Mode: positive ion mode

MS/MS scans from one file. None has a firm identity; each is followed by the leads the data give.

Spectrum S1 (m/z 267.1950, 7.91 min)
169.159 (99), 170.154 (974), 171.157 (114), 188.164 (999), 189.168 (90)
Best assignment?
The ion is C16H27O3+. This scan alone may not settle the call. Much of the strong signal is not assigned to this ion.

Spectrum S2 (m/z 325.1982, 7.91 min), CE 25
57.034 (15, C3H5O+), 67.055 (15, C5H7+), 81.034 (13, C5H5O+), 81.070 (12, C6H9+), 93.070 (11, C7H9+), 95.049 (14, C6H7O+), 95.086 (11, C7H11+), 97.101 (18, C7H13+), 109.065 (16, C7H9O+), 109.101 (11, C8H13+), 121.065 (13, C8H9O+), 123.080 (15, C8H11O+), 125.096 (28, C8H13O+), 137.096 (15, C9H13O+), 159.080 (12, C11H11O+), 178.086 (11), 189.112 (18, C9H17O4+), 233.153 (15), 271.168 (13), 289.178 (57), 307.190 (69), 325.198 (999, C16H30NaO5+ (precursor))
Annotation?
Tentative composition C16H30NaO5+. The call may need more than this one scan. Confidence 0.65.

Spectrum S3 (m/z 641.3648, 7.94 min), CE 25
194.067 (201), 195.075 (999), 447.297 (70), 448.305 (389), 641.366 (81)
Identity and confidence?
Not annotated.

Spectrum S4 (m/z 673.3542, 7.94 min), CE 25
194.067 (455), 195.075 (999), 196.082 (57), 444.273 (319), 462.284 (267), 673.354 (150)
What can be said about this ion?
Not annotated.

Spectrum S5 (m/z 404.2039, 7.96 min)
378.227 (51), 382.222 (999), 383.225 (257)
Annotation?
The ion is C20H31NNaO6+. Another ion of the same compound would help confirm this. Much of the strong signal is not assigned to this ion.

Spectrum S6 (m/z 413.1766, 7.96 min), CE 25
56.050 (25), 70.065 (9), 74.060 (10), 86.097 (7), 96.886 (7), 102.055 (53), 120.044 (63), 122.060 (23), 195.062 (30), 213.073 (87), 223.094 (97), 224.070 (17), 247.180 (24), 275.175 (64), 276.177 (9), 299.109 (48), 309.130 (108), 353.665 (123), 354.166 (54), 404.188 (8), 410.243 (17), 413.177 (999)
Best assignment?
By mass alone: 122.060 C7H8NO+, 102.055 C4H8NO2+, 86.097 C5H12N+, 74.060 C3H8NO+, 70.065 C4H8N+.

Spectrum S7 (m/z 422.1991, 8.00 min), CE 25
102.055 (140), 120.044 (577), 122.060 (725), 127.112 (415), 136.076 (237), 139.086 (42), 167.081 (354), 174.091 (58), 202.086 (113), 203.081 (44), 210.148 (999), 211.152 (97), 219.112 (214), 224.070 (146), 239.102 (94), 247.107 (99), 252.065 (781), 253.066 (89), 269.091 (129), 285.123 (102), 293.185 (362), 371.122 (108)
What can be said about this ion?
By mass alone: 167.081 C8H11N2O2+, 136.076 C8H10NO+, 127.112 C8H15O+, 122.060 C7H8NO+, 102.055 C4H8NO2+. Often a marker: 136.076 (tyrosine immonium); isomers are possible.

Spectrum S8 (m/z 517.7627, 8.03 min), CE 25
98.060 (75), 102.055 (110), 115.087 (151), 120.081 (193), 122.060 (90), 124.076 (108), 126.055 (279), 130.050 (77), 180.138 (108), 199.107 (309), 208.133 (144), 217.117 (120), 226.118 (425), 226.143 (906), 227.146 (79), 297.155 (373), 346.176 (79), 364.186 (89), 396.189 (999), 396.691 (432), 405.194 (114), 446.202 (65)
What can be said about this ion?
By mass alone: 130.050 C5H8NO3+, 126.055 C6H8NO2+, 124.076 C7H10NO+, 122.060 C7H8NO+, 120.081 C8H10N+, 115.087 C5H11N2O+, 102.055 C4H8NO2+, 98.060 C5H8NO+. Often a marker: 120.081 (phenylalanine immonium); isomers are possible.

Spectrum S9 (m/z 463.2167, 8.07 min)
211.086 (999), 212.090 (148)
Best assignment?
The ion is C21H35O11+. This scan alone may not settle the call. Much of the strong signal is not assigned to this ion.

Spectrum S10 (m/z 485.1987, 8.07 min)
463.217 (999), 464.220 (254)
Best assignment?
The ion is C21H34NaO11+. This scan alone may not settle the call. Much of the strong signal is not assigned to this ion.

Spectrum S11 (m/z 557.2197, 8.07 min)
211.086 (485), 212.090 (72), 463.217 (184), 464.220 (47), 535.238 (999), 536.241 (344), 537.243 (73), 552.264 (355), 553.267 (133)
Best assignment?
The ion is C24H38NaO13+. This scan alone may not settle the call. Much of the strong signal is not assigned to this ion.

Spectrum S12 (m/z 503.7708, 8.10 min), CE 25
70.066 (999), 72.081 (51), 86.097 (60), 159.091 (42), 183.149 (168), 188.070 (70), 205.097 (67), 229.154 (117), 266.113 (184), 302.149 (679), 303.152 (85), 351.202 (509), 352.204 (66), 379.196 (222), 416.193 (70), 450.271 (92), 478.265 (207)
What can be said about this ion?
By mass alone: 86.097 C5H12N+, 70.066 C4H8N+. Often a marker: 70.066 (proline immonium); isomers are possible.

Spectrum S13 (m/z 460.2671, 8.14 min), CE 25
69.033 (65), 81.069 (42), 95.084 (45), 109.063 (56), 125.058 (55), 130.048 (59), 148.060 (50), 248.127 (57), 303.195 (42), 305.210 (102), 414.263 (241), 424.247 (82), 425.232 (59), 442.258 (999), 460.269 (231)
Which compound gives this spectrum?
Neutral losses: H2O to 442.258, CH2O2 to 414.263.

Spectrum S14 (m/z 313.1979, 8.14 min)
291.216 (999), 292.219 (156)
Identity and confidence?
The ion is C15H30NaO5+. Another ion of the same compound would help confirm this. Much of the strong signal is not assigned to this ion.

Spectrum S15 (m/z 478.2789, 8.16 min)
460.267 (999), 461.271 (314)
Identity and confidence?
The ion is C26H40NO7+. This scan alone may not settle the call.

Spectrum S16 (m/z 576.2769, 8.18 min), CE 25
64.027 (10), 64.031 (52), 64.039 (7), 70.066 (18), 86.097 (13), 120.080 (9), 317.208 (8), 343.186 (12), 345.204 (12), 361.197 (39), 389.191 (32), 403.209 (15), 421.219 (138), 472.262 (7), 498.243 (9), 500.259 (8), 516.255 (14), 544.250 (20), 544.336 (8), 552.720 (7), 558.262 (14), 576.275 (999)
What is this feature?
By mass alone: 120.080 C8H10N+, 86.097 C5H12N+, 70.066 C4H8N+.

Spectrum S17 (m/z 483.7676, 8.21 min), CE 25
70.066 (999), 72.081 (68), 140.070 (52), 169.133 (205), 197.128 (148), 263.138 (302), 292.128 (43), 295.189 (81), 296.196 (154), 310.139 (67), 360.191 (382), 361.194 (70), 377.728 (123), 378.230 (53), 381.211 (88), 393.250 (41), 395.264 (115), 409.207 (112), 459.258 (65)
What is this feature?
By mass alone: 169.133 C9H17N2O+, 140.070 C7H10NO2+.

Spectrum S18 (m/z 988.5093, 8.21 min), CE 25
382.173 (7), 433.241 (8), 458.236 (9), 481.241 (18), 502.263 (17), 557.305 (33), 580.308 (12), 601.331 (65), 629.362 (34), 700.363 (24), 744.388 (34), 776.429 (41), 797.414 (107), 823.429 (9), 841.441 (170), 944.483 (84, C46H67N9NaO11+ loss of C2H4O), 970.494 (8), 988.509 (999, C48H71N9NaO12+ (precursor))
Identity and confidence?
Tentative composition C48H71N9NaO12+. Confidence 0.58.

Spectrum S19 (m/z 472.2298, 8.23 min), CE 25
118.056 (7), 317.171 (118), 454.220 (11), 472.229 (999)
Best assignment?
Tentative composition C24H35NNaO7+.

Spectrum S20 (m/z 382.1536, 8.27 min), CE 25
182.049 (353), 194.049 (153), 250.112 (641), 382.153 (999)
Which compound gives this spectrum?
[M+H]+ of C16H23N5O4S, probably CSc1nc(NCC=C(C)C)c2ncn(C3OC(CO)C(O)C3O)c2n1. Likely class: Purine nucleosides. Confidence 0.78.
Candidates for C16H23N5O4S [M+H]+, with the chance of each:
  CSc1nc(NCC=C(C)C)c2ncn(C3OC(CO)C(O)C3O)c2n1, p=0.78
  other, p=0.22

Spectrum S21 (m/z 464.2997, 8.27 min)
256.190 (999, C14H26NO3+), 257.192 (157)
Identity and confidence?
The ion is C26H42NO6+. This scan alone may not settle the call. Confidence 0.97.

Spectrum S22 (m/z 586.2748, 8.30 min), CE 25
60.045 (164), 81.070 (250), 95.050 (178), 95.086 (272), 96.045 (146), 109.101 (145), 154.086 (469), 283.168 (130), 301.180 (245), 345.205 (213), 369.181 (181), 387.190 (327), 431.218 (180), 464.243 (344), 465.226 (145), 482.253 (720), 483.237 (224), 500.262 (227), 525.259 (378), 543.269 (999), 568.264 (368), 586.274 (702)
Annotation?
Neutral losses: HNCO to 543.269. By mass alone: 154.086 C8H12NO2+, 109.101 C8H13+, 96.045 C5H6NO+, 95.086 C7H11+, 95.050 C6H7O+, 81.070 C6H9+.
